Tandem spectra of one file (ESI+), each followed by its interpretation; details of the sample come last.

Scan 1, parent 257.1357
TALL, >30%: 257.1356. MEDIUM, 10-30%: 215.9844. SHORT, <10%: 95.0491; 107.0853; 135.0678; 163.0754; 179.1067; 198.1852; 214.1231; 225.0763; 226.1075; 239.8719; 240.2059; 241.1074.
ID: Small ions: 107.0853 C8H11+. No confident formula. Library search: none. Retention 5.1 min.

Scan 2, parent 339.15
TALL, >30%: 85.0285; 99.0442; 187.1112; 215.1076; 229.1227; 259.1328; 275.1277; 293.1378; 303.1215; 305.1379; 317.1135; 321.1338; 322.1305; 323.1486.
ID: Likely metal adduct ion. Estimated probability 0.53. Retention 5.1 min.

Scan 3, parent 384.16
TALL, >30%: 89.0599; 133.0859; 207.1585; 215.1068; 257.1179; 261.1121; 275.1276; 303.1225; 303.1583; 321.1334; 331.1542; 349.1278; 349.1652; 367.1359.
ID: Likely calcium adduct ion: CaC13H32N2O6S+. A better scan would help confirm this. Estimated probability 0.59. Retention 5.1 min.

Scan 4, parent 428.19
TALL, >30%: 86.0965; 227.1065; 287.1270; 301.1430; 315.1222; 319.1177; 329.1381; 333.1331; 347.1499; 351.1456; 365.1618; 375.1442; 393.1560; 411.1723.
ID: Small ions: 86.0965 C5H12N+. No confident formula. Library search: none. Retention 5.1 min.

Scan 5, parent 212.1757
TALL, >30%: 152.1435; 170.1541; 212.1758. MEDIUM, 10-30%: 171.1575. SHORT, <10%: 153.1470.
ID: Small ions: 152.1435 C10H18N+. No confident formula. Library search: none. Retention 5.1 min.

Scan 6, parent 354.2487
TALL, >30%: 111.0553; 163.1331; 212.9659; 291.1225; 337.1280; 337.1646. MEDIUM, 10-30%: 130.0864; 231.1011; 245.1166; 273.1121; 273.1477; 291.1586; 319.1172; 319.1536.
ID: Small ions: 163.1331 C8H19O3+, 111.0553 C5H7N2O+. No confident formula. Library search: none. Retention 5.1 min.

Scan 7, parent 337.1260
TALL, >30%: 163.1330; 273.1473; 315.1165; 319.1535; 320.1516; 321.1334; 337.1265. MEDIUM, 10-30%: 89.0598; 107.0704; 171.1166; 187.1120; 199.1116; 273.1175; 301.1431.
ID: Small ions: 171.1166 C13H15+, 163.1330 C8H19O3+, 107.0704 C4H11O3+, 89.0598 C4H9O2+. No confident formula. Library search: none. Retention 5.2 min.

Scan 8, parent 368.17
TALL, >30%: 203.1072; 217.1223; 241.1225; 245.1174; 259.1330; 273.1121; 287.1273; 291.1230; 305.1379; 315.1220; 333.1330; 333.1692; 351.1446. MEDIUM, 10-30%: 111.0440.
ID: No confident formula. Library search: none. Retention 5.2 min.

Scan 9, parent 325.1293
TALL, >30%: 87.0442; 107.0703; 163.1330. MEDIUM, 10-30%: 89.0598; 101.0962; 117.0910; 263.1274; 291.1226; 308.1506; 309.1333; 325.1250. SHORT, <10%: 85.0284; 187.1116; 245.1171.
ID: Small ions: 163.1330 C8H19O3+, 107.0703 C4H11O3+, 89.0598 C4H9O2+, 87.0442 C4H7O2+, 85.0284 C4H5O2+. No confident formula. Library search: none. Retention 5.2 min.

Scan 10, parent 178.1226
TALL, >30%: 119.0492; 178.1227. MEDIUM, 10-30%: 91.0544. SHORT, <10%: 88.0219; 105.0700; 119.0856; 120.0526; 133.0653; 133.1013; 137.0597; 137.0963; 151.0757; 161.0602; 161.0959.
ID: Small ions: 133.1013 C10H13+, 119.0856 C9H11+, 105.0700 C8H9+, 91.0544 C7H7+. No confident formula. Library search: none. Retention 5.2 min.

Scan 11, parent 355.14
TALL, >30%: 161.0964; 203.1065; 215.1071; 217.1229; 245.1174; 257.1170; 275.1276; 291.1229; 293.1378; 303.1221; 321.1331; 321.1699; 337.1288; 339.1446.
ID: Likely calcium adduct ion: CaC14H28O6Na+. Estimated probability 0.67. Retention 5.2 min.

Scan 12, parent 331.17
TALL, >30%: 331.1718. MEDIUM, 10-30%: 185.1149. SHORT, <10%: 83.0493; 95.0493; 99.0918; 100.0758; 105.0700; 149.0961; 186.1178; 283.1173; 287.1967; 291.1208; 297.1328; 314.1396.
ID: Small ions: 105.0700 C8H9+, 99.0918 C5H11N2+. No confident formula. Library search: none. Retention 5.2 min.

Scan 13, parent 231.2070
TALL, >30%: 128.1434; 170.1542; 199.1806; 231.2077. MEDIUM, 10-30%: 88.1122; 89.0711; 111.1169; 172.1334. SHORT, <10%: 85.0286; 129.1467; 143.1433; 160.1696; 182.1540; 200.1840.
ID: Small ions: 160.1696 C9H22NO+, 128.1434 C8H18N+, 111.1169 C8H15+, 89.0711 C3H9N2O+, 88.1122 C5H14N+. No confident formula. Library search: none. Retention 5.3 min.

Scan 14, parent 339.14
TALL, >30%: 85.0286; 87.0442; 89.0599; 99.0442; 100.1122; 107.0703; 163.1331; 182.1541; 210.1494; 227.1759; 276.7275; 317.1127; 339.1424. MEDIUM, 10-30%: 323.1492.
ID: Small ions: 163.1331 C8H19O3+, 107.0703 C4H11O3+, 100.1122 C6H14N+, 89.0599 C4H9O2+, 87.0442 C4H7O2+, 85.0286 C4H5O2+. No confident formula. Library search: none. Retention 5.3 min.

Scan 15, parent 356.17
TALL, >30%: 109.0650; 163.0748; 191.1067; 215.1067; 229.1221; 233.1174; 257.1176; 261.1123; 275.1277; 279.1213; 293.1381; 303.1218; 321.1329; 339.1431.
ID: No confident formula. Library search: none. Retention 5.3 min.

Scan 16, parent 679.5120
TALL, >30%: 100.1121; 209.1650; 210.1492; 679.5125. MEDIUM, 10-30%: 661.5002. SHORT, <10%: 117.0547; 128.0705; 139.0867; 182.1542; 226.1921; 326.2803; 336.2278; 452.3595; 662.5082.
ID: Small ions: 117.0547 C5H9O3+, 100.1121 C6H14N+. No confident formula. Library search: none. Retention 5.3 min.

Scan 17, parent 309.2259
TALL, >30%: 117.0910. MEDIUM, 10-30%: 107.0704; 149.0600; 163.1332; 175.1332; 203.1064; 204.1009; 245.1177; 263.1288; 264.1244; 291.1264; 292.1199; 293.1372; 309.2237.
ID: Small ions: 163.1332 C8H19O3+, 107.0704 C4H11O3+. No confident formula. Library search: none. Retention 5.3 min.

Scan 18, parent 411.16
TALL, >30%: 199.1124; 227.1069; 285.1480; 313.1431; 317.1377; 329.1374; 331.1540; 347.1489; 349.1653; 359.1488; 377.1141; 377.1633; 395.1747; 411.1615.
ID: Likely metal adduct ion. Estimated probability 0.57. Retention 5.3 min.

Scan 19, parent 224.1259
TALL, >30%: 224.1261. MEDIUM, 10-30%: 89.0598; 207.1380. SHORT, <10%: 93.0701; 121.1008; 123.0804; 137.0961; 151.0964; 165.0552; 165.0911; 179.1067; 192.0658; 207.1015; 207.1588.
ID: Small ions: 121.1008 C9H13+, 89.0598 C4H9O2+. No confident formula. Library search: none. Retention 5.3 min.

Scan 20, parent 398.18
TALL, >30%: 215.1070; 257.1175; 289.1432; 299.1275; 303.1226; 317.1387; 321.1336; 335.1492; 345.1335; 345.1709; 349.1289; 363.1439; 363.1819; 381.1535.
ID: No confident formula. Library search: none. Retention 5.3 min.

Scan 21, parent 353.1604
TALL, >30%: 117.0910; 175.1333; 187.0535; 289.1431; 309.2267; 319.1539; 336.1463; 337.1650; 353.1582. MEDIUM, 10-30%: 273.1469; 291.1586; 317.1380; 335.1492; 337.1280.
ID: No confident formula. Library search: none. Retention 5.3 min.

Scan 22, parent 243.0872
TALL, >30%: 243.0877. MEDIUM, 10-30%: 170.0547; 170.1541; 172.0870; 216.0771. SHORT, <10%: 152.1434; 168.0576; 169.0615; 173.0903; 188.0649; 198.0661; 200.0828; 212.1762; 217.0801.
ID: No confident formula. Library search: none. Retention 5.3 min.

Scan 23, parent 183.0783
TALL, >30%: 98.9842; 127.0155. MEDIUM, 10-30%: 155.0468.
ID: No confident formula. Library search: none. Retention 5.4 min.

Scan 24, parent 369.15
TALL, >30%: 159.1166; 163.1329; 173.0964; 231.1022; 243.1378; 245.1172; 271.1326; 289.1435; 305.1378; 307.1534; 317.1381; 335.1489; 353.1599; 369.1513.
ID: Small ions: 163.1329 C8H19O3+, 159.1166 C12H15+. No confident formula. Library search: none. Retention 5.4 min.

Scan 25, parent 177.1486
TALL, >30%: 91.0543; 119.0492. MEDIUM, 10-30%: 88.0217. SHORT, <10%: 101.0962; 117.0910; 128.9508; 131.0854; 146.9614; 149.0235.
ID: No confident formula. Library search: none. Retention 5.4 min.

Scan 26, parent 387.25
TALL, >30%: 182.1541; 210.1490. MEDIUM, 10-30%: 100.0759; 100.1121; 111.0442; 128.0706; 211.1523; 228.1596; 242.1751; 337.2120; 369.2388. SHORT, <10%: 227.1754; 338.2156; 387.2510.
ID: Small ions: 100.1121 C6H14N+. No confident formula. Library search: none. Retention 5.4 min.

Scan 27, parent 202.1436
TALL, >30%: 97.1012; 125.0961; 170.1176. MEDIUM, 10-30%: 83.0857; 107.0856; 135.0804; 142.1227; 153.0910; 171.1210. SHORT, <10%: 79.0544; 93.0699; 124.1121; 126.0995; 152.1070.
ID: Small ions: 124.1121 C8H14N+, 97.1012 C7H13+, 83.0857 C6H11+. No confident formula. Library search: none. Retention 5.4 min.

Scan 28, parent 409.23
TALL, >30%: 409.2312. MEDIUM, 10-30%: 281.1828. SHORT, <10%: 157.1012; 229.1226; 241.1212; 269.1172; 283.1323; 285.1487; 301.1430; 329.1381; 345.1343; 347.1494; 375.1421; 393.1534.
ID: Small ions: 157.1012 C12H13+. No confident formula. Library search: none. Retention 5.4 min.

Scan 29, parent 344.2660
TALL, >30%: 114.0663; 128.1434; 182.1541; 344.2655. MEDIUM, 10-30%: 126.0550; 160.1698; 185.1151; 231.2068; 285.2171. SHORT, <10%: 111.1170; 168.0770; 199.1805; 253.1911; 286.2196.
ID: Small ions: 160.1698 C9H22NO+, 128.1434 C8H18N+, 111.1170 C8H15+. No confident formula. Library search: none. Retention 5.4 min.

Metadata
Source given for the study: environmental samples
Instrument: Q Exactive
Preparation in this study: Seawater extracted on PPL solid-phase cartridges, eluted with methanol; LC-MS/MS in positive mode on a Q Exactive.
Method: positive mode
Material: seawater dissolved organic matter
Extract: PPL solid-phase extraction
Project: Marine DOM Hawaii K-Bay Survey
